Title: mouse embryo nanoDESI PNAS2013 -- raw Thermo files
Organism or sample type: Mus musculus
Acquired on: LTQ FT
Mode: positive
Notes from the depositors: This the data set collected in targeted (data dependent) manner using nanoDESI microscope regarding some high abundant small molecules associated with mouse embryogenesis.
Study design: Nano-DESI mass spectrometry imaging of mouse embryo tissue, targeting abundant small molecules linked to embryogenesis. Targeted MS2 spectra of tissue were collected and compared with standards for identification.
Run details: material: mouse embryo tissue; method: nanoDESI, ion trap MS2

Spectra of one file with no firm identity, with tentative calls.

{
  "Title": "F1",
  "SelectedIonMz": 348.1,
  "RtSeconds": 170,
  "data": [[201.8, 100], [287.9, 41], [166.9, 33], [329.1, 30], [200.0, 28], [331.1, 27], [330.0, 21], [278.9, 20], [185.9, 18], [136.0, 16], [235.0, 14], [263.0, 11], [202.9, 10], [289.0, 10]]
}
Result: Reads as inorganic or metal-containing ion. (p = 0.65)

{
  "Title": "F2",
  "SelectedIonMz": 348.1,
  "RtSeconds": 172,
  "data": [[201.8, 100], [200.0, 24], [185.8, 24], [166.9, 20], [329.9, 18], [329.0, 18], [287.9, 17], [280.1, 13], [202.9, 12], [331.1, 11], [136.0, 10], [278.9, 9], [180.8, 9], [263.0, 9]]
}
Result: Reads as inorganic or metal-containing ion. (p = 0.65)

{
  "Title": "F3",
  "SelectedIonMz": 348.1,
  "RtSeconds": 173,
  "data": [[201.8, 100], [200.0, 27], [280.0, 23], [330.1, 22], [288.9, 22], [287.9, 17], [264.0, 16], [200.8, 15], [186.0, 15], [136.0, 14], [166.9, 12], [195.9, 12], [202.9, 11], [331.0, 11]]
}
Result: Reads as inorganic or metal-containing ion. (p = 0.65)

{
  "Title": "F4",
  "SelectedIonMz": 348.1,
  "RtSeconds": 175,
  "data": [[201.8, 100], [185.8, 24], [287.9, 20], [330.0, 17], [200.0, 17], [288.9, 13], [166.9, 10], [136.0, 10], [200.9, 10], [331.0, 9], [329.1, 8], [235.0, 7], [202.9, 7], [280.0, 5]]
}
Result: Reads as inorganic or metal-containing ion. (p = 0.65)

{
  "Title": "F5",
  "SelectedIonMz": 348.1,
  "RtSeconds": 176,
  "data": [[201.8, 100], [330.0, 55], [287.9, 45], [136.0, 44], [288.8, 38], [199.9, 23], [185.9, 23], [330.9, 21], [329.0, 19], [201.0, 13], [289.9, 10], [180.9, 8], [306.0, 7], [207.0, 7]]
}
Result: Reads as inorganic or metal-containing ion. (p = 0.65)
